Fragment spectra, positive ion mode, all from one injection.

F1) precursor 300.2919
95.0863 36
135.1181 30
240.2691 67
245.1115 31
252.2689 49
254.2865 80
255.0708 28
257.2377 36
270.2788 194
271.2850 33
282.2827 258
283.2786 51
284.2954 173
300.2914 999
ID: Ion formula probably C18H38NO2+. It comes off at 444 s.

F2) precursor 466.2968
83.0838 96 C6H11+
93.0688 80 C7H9+
104.1085 76 C5H14NO+
135.1171 120 C10H15+
199.1482 86 C15H19+
294.2817 177 C19H36NO+
325.2417 134
325.2771 999 C20H37O3+
326.2798 100
405.2294 76
448.2865 416 C22H43NO6P+ loss of H2O
464.2655 73
464.3598 73
466.2935 701 precursor
ID: Likely the lipid LPE 17:1 (C22H44NO7P, [M+H]+). It comes off at 444 s.

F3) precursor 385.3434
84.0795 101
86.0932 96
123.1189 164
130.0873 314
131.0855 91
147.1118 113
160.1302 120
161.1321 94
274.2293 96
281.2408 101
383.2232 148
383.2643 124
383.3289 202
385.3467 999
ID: Ion formula C22H45N2O3+; adduct and structure open. This scan alone may not settle the call. It comes off at 444 s.

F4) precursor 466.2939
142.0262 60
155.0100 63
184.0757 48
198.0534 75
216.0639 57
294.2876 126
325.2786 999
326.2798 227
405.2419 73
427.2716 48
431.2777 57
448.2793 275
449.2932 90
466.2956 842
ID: Ion formula C22H45NO7P+; adduct and structure open. It comes off at 445 s.

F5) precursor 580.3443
76.0195 146
81.0687 156 C6H9+
95.0855 59 C7H11+
121.1019 128 C9H13+
137.1324 101 C10H17+
162.0244 249
170.0297 66
179.0497 558
180.0522 78
233.0591 141
308.0939 342
309.0979 65
451.3023 159
580.3414 999 precursor
ID: Tentatively CC(C)=CCCC(C)=CCCC(C)=CCCC(C)=CCSCC(NC(=O)CCC(N)C(=O)O)C(=O)NCC(=O)O or a related isomer (C30H49N3O6S, [M+H]+). It comes off at 445 s.
Ranked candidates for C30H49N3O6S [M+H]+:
- 63% CC(C)=CCCC(C)=CCCC(C)=CCCC(C)=CCSCC(NC(=O)CCC(N)C(=O)O)C(=O)NCC(=O)O
- 9% CC(C)=CCCC(C)=CCCC(C)=CCCC(C)=CCNC(CCC(=O)NC(CS)C(=O)NCC(=O)O)C(=O)O
- 28% something else

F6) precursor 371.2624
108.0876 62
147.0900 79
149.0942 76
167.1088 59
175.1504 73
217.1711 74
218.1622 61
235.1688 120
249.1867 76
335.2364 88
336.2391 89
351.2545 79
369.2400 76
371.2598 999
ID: Ion formula probably C24H35O3+. This scan alone may not settle the call. It comes off at 445 s.

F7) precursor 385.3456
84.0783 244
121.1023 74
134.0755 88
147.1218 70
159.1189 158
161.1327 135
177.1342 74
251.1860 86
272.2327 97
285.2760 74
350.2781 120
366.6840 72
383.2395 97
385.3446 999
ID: Ion formula probably C22H45N2O3+. This scan alone may not settle the call. It comes off at 445 s.

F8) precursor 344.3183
88.0754 126 C4H10NO+
95.0834 17
252.2678 28 C17H34N+ loss of C3H8O3
254.2836 30 C17H36N+ loss of C3H6O3
264.2716 19
270.2779 16 C17H36NO+ loss of C3H6O2
282.2831 191
283.2863 26
300.2906 279 C18H38NO2+ loss of C2H4O
301.2959 86
326.3039 31 C20H40NO2+ loss of H2O
342.1606 21
342.2046 16
344.3179 999 precursor
ID: Likely formula C20H41NO3 ([M+H]+, ion C20H42NO3+). It comes off at 446 s.
Ranked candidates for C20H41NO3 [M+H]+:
- 10% 4-(hydroxymethyl)-2-methyl-6-tetradecyl-1,3-oxazinan-5-ol, CCCCCCCCCCCCCCC1OC(C)NC(CO)C1O
- 90% something else

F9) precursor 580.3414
76.0203 104 C2H6NS+
81.0688 155 C6H9+
95.0865 40 C7H11+
121.1011 80 C9H13+
137.1304 42
162.0241 171
179.0500 550
180.0484 49
233.0576 88
245.0616 48
308.0902 294
451.3017 127
452.3012 42
580.3427 999 precursor
ID: Tentatively CC(C)=CCCC(C)=CCCC(C)=CCCC(C)=CCSCC(NC(=O)CCC(N)C(=O)O)C(=O)NCC(=O)O or a related isomer (C30H49N3O6S, [M+H]+). It comes off at 446 s.
Ranked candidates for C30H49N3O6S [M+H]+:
- 64% CC(C)=CCCC(C)=CCCC(C)=CCCC(C)=CCSCC(NC(=O)CCC(N)C(=O)O)C(=O)NCC(=O)O
- 9% CC(C)=CCCC(C)=CCCC(C)=CCCC(C)=CCNC(CCC(=O)NC(CS)C(=O)NCC(=O)O)C(=O)O
- 27% something else

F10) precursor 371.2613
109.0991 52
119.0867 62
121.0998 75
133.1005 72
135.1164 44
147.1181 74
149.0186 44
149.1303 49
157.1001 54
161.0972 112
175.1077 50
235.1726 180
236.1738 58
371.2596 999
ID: Ion formula C24H35O3+; adduct and structure open. This scan alone may not settle the call. It comes off at 446 s.

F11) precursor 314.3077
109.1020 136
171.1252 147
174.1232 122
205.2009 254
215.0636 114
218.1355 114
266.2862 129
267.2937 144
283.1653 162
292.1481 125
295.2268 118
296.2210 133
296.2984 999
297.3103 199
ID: Ion formula C19H40NO2+; adduct and structure open. This scan alone may not settle the call. It comes off at 446 s.

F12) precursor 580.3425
76.0194 56
81.0687 91 C6H9+
95.0857 43 C7H11+
121.1021 53 C9H13+
135.1178 41 C10H15+
137.1318 42 C10H17+
149.1369 83
162.0219 206 C5H8NO3S+
179.0494 407
233.0598 149
308.0920 283
451.2998 54 C25H43N2O3S+
577.3723 34
580.3415 999 precursor
ID: Tentatively CC(C)=CCCC(C)=CCCC(C)=CCCC(C)=CCSCC(NC(=O)CCC(N)C(=O)O)C(=O)NCC(=O)O or a related isomer (C30H49N3O6S, [M+H]+). Likely class: Carboxylic acids and derivatives. It comes off at 447 s.
Ranked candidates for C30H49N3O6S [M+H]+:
- 63% CC(C)=CCCC(C)=CCCC(C)=CCCC(C)=CCSCC(NC(=O)CCC(N)C(=O)O)C(=O)NCC(=O)O
- 9% CC(C)=CCCC(C)=CCCC(C)=CCCC(C)=CCNC(CCC(=O)NC(CS)C(=O)NCC(=O)O)C(=O)O
- 28% something else

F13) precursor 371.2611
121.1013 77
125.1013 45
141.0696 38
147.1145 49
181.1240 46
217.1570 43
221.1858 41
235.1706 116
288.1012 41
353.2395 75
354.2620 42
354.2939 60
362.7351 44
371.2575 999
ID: Ion formula C24H35O3+; adduct and structure open. This scan alone may not settle the call. It comes off at 447 s.

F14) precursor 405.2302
137.0595 108 C8H9O2+
169.0518 125
183.0654 999 C9H11O4+
184.0714 141
193.0856 100 C11H13O3+
193.1003 115 C15H13+
223.0914 100
223.1712 117 C14H23O2+
289.1480 92
359.2266 117
387.2185 418 C23H31O5+ loss of H2O
388.2340 170
403.2090 104
403.2465 172
ID: Ion formula probably C23H33O6+. This scan alone may not settle the call. It comes off at 448 s.

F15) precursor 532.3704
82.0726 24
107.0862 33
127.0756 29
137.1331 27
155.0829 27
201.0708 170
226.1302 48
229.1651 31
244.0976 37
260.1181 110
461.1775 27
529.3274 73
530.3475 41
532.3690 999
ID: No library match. Formula: undetermined. Fragments with one fitting formula: 137.1331 C10H17+, 107.0862 C8H11+. It comes off at 449 s.

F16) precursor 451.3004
81.0685 59 C6H9+
95.0839 136 C7H11+
109.1017 70 C8H13+
121.1045 60
123.1180 130 C9H15+
135.1181 64 C10H15+
137.1341 165 C10H17+
149.1328 132 C11H17+
162.0225 254 C5H8NO3S+
179.0495 999
273.2589 116
313.2751 269 C19H37O3+
449.2918 54
451.3018 314 precursor
ID: Ion formula probably C25H43N2O3S+. This scan alone may not settle the call. It comes off at 449 s.

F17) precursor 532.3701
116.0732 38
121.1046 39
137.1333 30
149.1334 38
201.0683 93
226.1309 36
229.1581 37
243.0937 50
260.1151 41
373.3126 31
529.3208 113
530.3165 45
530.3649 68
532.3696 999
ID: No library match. Formula: undetermined. Fragments with one fitting formula: 149.1334 C11H17+, 137.1333 C10H17+. It comes off at 451 s.

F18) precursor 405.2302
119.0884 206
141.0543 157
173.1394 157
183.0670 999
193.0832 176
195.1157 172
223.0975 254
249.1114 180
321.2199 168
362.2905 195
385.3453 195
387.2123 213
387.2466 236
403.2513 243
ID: Ion formula probably C23H33O6+. This scan alone may not settle the call. Much of the strong signal is not assigned to this ion. It comes off at 451 s.

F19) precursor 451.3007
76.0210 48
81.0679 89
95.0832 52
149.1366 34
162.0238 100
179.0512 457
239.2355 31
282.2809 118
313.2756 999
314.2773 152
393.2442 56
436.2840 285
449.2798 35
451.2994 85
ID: Ion formula probably C22H45NO6P+. The selected precursor is its M+1 isotope peak. It comes off at 452 s.

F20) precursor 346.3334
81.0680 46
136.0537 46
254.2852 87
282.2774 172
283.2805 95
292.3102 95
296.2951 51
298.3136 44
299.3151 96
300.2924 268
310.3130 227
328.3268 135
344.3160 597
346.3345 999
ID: Ion formula probably C20H44NO3+. This scan alone may not settle the call. It comes off at 453 s.

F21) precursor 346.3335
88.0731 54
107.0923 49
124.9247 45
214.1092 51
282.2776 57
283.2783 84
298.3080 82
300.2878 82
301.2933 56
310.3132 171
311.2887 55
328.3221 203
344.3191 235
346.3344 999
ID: Ion formula probably C20H44NO3+. This scan alone may not settle the call. It comes off at 454 s.

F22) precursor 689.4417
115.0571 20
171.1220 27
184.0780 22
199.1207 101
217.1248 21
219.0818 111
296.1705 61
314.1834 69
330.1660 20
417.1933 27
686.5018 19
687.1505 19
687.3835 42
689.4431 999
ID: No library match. Formula: undetermined. It comes off at 454 s.

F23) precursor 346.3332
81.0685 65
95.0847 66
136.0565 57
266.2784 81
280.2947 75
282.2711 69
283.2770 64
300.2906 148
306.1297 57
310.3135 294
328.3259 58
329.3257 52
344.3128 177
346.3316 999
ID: Ion formula probably C20H44NO3+. This scan alone may not settle the call. It comes off at 455 s.

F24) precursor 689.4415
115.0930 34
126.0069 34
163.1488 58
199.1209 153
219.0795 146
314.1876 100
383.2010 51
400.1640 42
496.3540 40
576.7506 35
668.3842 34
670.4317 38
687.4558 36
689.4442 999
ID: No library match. Formula: undetermined. Fragments with one fitting formula: 163.1488 C12H19+. It comes off at 456 s.

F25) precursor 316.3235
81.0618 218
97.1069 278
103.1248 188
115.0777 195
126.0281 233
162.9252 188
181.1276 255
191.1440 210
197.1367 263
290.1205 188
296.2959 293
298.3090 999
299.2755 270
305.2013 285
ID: Ion formula probably C19H42NO2+. This scan alone may not settle the call. It comes off at 456 s.

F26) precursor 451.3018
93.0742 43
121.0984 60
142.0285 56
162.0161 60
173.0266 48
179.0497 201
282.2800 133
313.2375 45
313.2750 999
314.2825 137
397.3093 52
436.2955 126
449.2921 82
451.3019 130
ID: Ion formula probably C22H45NO6P+. The selected precursor is its M+1 isotope peak. It comes off at 456 s.

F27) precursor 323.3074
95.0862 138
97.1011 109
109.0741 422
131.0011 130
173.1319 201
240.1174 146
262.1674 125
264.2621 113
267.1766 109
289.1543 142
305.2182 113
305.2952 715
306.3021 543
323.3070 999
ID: Ion formula probably C20H39N2O+. This scan alone may not settle the call. It comes off at 456 s.

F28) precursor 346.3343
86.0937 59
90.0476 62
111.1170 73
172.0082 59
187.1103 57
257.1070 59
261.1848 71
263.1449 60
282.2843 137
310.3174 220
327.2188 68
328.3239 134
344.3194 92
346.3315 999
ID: Ion formula probably C20H44NO3+. This scan alone may not settle the call. It comes off at 457 s.

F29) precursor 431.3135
106.0485 764 C3H8NO3+
129.0724 158
145.0642 435 C10H9O+
163.0725 203 C5H11N2O4+
280.2657 158 C18H34NO+
298.2795 389
326.2698 725 C19H36NO3+
327.2739 284
395.2888 161 C22H39N2O4+ loss of 2 H2O
397.2945 151
413.3013 999 C22H41N2O5+ loss of H2O
414.2997 182
415.3123 242
429.2635 599
ID: Ion formula probably C22H43N2O6+. This scan alone may not settle the call. It comes off at 457 s.

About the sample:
Species: Mus musculus
Acquired on: maXis
Extract: ethanol-water (9:1)
Antibiotics: none
Time: 11 months
Health: NASH, obese, no b or t cells
Material: feces
Strain: C57Bl/6
Treatment: high-fat diet
Method: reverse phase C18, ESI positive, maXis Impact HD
Genotype: Rag1 knockout
Dataset: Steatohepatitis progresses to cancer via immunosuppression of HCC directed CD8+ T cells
